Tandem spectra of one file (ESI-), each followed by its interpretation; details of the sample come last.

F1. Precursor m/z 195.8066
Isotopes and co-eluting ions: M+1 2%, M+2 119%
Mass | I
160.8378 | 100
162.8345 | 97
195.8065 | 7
Likely inorganic or metal-containing ion. Estimated probability 0.80. It comes off at 0.5 min. Energy setting: 13.2.

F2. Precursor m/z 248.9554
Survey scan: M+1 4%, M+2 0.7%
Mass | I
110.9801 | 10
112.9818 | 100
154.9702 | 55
Likely inorganic or metal-containing ion. Estimated probability 0.80. It comes off at 1.1 min. Energy setting: 17.

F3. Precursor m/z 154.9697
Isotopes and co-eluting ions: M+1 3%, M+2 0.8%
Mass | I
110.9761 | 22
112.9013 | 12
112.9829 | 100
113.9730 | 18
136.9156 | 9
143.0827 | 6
Likely inorganic or metal-containing ion. Estimated probability 0.80. It comes off at 1.1 min. Energy setting: 10.

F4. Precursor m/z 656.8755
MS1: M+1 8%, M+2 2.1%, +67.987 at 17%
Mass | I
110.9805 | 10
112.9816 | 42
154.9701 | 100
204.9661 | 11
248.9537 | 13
Likely inorganic or metal-containing ion. Estimated probability 0.80. It comes off at 1.1 min. Energy setting: 50.

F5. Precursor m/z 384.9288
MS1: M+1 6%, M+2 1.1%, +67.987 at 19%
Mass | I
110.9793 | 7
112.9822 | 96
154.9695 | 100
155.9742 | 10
Likely inorganic or metal-containing ion. Estimated probability 0.80. It comes off at 1.1 min. Energy setting: 28.

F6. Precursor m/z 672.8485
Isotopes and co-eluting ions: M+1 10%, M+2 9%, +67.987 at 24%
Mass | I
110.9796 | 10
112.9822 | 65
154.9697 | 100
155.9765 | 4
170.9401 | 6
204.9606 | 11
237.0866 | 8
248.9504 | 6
Likely inorganic or metal-containing ion. Estimated probability 0.80. It comes off at 1.2 min. Energy setting: 51.

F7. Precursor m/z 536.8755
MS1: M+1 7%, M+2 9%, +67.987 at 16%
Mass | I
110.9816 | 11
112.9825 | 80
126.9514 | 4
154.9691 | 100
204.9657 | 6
Likely inorganic or metal-containing ion. Estimated probability 0.80. It comes off at 1.2 min. Energy setting: 40.

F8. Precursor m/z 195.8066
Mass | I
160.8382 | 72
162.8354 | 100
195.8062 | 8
Likely inorganic or metal-containing ion. Estimated probability 0.80. It comes off at 1.4 min. Energy setting: 13.2.

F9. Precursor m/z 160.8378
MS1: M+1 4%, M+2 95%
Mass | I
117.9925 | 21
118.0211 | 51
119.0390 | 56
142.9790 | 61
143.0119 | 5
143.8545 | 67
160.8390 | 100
Likely inorganic or metal-containing ion. A better scan would help confirm this. Estimated probability 0.77. It comes off at 3.8 min. Energy setting: 10.4.

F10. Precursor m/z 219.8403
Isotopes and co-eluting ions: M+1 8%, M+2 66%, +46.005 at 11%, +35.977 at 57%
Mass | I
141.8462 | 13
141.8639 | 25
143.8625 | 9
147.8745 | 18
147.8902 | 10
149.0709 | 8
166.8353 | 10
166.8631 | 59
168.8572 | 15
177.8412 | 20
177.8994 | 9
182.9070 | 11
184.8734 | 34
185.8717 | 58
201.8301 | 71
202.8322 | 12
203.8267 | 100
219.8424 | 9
Likely inorganic or metal-containing ion. Estimated probability 0.80. It comes off at 4.4 min. Energy setting: 15.

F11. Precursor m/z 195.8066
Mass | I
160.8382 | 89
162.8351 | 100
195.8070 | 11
Likely inorganic or metal-containing ion. Estimated probability 0.80. It comes off at 5.0 min. Energy setting: 13.2.

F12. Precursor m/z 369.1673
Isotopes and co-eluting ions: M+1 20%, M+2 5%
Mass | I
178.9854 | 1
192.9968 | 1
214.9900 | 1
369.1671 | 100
Ion formula probably C22H25O5-. A better scan would help confirm this. It comes off at 6.6 min. Energy setting: 27.

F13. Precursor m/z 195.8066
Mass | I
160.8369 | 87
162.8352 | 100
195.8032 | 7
Likely inorganic or metal-containing ion. Estimated probability 0.80. It comes off at 8.2 min. Energy setting: 13.2.

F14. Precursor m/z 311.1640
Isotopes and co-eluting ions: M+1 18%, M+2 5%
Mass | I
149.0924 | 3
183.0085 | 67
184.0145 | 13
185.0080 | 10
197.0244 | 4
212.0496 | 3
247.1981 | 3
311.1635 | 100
Ion formula probably C20H23O3-. A better scan would help confirm this. It comes off at 9.0 min. Energy setting: 22.

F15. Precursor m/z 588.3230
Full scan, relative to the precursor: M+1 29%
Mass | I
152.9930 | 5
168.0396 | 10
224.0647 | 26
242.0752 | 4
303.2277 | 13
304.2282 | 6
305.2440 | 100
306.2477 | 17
Ion formula probably C27H52NNaO9P-. Another ion of the same compound would help confirm this. Estimated probability 0.83. It comes off at 9.2 min. Energy setting: 44.6.
Peak assignments: m/z 152.9930 CH7NaO5P- | m/z 224.0647 C5H16NNaO5P- | m/z 303.2277 C18H32NaO2- | m/z 305.2440 C18H34NaO2-

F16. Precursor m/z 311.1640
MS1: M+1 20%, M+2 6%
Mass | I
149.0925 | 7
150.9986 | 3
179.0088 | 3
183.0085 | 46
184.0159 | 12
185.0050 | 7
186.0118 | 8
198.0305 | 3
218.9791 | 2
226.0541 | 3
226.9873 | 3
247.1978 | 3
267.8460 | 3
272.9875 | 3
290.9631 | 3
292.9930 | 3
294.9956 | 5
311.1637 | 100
Ion formula probably C20H23O3-. It comes off at 9.8 min. Energy setting: 22.

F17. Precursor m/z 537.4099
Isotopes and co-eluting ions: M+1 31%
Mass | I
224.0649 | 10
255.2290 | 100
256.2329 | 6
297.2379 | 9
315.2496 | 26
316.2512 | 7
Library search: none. No formula scored well. It comes off at 10.2 min. Energy setting: 41.

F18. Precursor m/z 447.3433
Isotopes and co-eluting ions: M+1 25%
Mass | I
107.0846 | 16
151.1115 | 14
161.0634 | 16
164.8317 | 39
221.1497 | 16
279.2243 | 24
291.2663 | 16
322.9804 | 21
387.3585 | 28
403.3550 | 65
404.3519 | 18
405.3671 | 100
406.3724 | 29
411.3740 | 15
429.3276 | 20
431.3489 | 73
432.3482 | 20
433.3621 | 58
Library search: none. No formula scored well. Mass differences fit CO2 to 403.3550. It comes off at 10.3 min. Energy setting: 33.

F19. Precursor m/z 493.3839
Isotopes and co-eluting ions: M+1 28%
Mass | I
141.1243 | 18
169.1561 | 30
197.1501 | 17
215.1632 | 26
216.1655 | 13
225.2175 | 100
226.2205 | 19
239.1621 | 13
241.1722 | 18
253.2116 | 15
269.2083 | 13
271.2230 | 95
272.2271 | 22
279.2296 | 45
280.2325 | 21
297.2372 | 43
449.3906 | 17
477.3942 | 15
Ion formula probably C30H53O5-. A better scan would help confirm this. Much of the strong signal is not assigned to this ion. It comes off at 10.3 min. Energy setting: 37.

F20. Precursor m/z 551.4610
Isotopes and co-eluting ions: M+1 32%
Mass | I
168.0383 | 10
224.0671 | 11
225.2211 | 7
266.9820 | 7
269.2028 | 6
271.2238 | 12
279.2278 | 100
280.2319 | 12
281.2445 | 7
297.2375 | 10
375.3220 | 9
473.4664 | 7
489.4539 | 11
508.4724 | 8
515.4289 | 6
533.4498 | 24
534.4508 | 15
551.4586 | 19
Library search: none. No formula scored well. Mass differences fit H2O to 533.4498. It comes off at 10.5 min. Energy setting: 42.

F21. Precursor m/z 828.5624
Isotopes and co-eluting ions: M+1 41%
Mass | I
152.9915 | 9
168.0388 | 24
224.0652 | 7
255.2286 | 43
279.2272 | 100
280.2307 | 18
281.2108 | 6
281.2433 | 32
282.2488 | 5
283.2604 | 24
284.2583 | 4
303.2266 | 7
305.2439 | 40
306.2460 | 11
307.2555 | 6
Ion formula C45H81NO10P-; adduct and structure open. What was isolated is the M+2 isotope of that ion. It comes off at 11.2 min. Energy setting: 64.

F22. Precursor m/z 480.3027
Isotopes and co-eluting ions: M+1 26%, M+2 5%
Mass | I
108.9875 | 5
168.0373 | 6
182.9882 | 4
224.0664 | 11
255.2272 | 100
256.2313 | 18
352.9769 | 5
Ion formula probably C23H47NO7P-. It comes off at 13.4 min. Energy setting: 36.

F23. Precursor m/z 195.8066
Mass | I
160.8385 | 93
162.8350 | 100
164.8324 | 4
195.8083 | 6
Likely inorganic or metal-containing ion. Estimated probability 0.80. It comes off at 14.0 min. Energy setting: 13.2.

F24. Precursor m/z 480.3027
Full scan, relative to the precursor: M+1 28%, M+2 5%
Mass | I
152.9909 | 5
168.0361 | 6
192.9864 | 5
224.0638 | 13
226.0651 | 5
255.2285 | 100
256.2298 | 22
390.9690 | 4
Ion formula probably C23H47NO7P-. Much of the strong signal is not assigned to this ion. It comes off at 14.1 min. Energy setting: 36.

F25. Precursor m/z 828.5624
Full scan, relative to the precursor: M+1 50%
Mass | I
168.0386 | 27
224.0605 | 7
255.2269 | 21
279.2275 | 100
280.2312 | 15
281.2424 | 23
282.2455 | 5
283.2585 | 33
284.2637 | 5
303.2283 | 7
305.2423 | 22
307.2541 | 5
Ion formula C45H81NO10P-; adduct and structure open. What was isolated is the M+2 isotope of that ion. It comes off at 14.6 min. Energy setting: 64.

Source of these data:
Organism: Homo sapiens
Acquired on: Agilent 6550 QTOF
Run details: material: follicular fluid; clinical group: unexplained infertility; method: RPLC negative mode; sample source: Follicular fluid; fertility status: UI
Dataset: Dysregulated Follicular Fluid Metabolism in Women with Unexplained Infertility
